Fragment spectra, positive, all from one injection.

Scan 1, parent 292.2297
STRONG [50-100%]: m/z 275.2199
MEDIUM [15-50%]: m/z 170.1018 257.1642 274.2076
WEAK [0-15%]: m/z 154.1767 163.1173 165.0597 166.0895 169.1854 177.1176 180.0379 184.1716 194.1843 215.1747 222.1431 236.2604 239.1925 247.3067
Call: Ion formula probably C18H30NO2+. Much of the strong signal is not assigned to this ion. Retention time: 1166 s.

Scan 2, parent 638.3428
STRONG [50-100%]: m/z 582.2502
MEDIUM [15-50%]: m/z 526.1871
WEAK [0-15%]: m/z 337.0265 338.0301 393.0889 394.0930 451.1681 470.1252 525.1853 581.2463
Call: Ion formula probably C33H54NO7P2+. Another ion of the same compound would help confirm this. Much of the strong signal is not assigned to this ion. Retention time: 1163 s.

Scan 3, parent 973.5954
STRONG [50-100%]: m/z 487.3281
MEDIUM [15-50%]: m/z 375.1872 [C18H33O4P2+] 431.3676 [C25H52O3P+]
WEAK [0-15%]: m/z 263.1136 319.1422 486.4948
Call: Ion C58H87O8P2+, likely [2M+H]+ of C29H43O4P; structure open. Another ion of the same compound would help confirm this. (p = 0.72). Retention time: 1184 s.

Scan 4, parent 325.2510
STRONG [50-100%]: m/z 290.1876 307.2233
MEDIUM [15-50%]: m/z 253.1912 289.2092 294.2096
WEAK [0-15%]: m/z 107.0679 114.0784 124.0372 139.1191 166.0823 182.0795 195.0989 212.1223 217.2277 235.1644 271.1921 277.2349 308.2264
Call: Ion formula probably C18H33N2O3+. A better scan would help confirm this. Much of the strong signal is not assigned to this ion. Retention time: 1113 s.

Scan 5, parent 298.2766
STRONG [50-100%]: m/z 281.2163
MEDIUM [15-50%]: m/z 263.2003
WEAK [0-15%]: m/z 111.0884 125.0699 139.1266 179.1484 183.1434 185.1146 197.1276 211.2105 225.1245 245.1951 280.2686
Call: The ion is C18H36NO2+. Much of the strong signal is not assigned to this ion. Retention time: 1140 s.

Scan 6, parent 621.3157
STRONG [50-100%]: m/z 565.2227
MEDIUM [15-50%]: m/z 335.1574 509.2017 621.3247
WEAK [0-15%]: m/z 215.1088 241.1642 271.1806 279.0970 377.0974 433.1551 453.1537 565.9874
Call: The ion is C33H51O7P2+. A better scan would help confirm this. Much of the strong signal is not assigned to this ion. Retention time: 1210 s.

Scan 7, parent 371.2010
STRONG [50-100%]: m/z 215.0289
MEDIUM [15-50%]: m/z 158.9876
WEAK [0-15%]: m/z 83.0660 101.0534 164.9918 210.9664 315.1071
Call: Ion formula probably C19H32O5P+. Another ion of the same compound would help confirm this. Much of the strong signal is not assigned to this ion. Retention time: 1077 s.

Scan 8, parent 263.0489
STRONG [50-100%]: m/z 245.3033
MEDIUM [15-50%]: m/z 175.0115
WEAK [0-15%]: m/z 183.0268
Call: Ion formula probably C13H12O4P+. A better scan would help confirm this. Retention time: 1115 s.

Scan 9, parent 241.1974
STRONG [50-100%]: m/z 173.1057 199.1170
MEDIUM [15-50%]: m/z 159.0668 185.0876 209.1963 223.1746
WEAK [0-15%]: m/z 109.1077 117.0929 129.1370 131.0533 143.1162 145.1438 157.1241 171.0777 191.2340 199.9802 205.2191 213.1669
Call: The ion is C18H25+. A better scan would help confirm this. Much of the strong signal is not assigned to this ion. Retention time: 1036 s.

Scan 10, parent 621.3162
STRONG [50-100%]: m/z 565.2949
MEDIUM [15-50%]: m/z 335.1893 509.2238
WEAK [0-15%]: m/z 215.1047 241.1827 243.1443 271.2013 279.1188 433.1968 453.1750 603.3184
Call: The ion is C33H51O7P2+. A better scan would help confirm this. Much of the strong signal is not assigned to this ion. Retention time: 1043 s.

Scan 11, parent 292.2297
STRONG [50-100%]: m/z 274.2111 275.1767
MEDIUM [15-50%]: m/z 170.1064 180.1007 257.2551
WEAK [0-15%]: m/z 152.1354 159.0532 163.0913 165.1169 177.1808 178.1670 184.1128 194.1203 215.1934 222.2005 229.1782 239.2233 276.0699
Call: Ion formula probably C18H30NO2+. Much of the strong signal is not assigned to this ion. Retention time: 1168 s.

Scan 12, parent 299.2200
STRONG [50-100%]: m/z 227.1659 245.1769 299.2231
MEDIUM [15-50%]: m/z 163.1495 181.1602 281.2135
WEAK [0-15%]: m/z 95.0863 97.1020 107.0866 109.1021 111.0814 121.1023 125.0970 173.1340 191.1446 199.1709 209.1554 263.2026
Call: By mass alone: 95.0863 C7H11+. Retention time: 1268 s.

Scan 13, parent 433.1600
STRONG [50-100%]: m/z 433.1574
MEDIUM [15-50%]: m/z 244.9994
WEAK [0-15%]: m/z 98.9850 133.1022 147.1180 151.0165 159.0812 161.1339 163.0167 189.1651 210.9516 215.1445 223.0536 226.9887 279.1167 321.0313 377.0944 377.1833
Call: By mass alone: 161.1339 C12H17+, 147.1180 C11H15+. Retention time: 1220 s.

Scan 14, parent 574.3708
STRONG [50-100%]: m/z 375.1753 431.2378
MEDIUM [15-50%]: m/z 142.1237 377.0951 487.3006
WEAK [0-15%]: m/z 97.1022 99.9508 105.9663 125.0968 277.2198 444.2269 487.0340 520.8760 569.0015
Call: Ranked ion formulas (unconfirmed): C33H53NO5P+, score 0.35. By mass alone: 142.1237 C8H16NO+, 125.0968 C8H13O+, 97.1022 C7H13+. Retention time: 1200 s.

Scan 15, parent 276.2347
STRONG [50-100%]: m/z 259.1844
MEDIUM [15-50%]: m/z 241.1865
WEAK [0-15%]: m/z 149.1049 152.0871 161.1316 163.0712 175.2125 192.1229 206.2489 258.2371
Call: Ion formula probably C18H30NO+. A better scan would help confirm this. Much of the strong signal is not assigned to this ion. Retention time: 1210 s.

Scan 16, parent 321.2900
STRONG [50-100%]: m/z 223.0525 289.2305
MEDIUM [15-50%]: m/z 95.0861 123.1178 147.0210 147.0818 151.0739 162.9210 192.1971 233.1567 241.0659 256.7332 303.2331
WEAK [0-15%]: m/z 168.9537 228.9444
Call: By mass alone: 123.1178 C9H15+, 95.0861 C7H11+. Retention time: 1028 s.

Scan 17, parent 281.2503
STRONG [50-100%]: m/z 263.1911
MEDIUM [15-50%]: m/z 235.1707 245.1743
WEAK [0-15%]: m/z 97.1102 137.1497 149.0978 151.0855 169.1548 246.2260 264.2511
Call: The ion is C18H33O2+. A better scan would help confirm this. Much of the strong signal is not assigned to this ion. Retention time: 1045 s.

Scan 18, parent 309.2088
STRONG [50-100%]: m/z 253.1452 [C14H21O4+ (C4H8 lost)] 277.1826 [C17H25O3+ (CH4O lost)]
MEDIUM [15-50%]: m/z 281.2103 291.2474
WEAK [0-15%]: m/z 221.1018 235.2420 239.1290 [C13H19O4+ (C5H10 lost)] 249.2221 263.2461
Call: Ion formula probably C18H29O4+. (p = 0.80). Retention time: 1195 s.

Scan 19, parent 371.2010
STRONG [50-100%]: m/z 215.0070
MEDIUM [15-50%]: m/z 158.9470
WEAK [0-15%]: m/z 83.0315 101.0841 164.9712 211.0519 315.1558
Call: Ion formula probably C19H32O5P+. Another ion of the same compound would help confirm this. Much of the strong signal is not assigned to this ion. Retention time: 1078 s.

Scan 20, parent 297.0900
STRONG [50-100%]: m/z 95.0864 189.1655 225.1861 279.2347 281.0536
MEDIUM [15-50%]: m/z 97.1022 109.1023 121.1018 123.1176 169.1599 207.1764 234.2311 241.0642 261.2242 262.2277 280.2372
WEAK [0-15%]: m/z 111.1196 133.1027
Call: By mass alone: 133.1027 C10H13+, 123.1176 C9H15+, 121.1018 C9H13+, 109.1023 C8H13+, 97.1022 C7H13+, 95.0864 C7H11+. Retention time: 1185 s.

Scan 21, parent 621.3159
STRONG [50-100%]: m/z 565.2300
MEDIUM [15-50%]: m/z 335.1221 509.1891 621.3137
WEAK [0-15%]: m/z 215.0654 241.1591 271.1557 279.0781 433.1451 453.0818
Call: The ion is C33H51O7P2+. A better scan would help confirm this. Retention time: 1272 s.

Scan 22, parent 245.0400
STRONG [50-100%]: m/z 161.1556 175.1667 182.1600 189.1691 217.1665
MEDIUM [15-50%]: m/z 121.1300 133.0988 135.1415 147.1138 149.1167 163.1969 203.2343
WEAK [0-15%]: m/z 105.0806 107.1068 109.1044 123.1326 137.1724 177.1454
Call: Not annotated. Retention time: 1134 s.

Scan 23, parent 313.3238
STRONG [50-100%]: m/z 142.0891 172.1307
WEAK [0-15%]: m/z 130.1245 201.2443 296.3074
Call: The ion is C19H41N2O+. A better scan would help confirm this. Much of the strong signal is not assigned to this ion. Retention time: 1066 s.

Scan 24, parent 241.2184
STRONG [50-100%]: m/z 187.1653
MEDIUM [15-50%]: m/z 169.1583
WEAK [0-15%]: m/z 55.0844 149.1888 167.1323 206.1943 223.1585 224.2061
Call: Ion formula probably C15H29O2+. A better scan would help confirm this. Much of the strong signal is not assigned to this ion. Retention time: 1275 s.

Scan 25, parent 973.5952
STRONG [50-100%]: m/z 375.1424 [C27H19O2+] 487.2782
MEDIUM [15-50%]: m/z 431.1923 [C24H33O3P2+]
WEAK [0-15%]: m/z 262.9966 319.0930 376.1348 488.2855
Call: Ion C58H87O8P2+, likely [2M+H]+ of C29H43O4P; structure open. Another ion of the same compound would help confirm this. (p = 0.76). Retention time: 1052 s.

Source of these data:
Sample origin: Mus musculus
Acquired on: LTQ Orbitrap Velos
Study design: Lipidomics of mouse dendritic cells infected with wild-type West Nile virus (NY strain), compared with mock-inoculated and untreated cells. Cells were sampled over a time course from 0 to 24 hours with two biological replicates per condition.
Preparation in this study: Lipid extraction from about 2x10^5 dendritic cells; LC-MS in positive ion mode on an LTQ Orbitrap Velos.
Material: dendritic cells
Method: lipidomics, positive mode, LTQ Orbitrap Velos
Treatment: mock inoculum
Time: 12 h
Study: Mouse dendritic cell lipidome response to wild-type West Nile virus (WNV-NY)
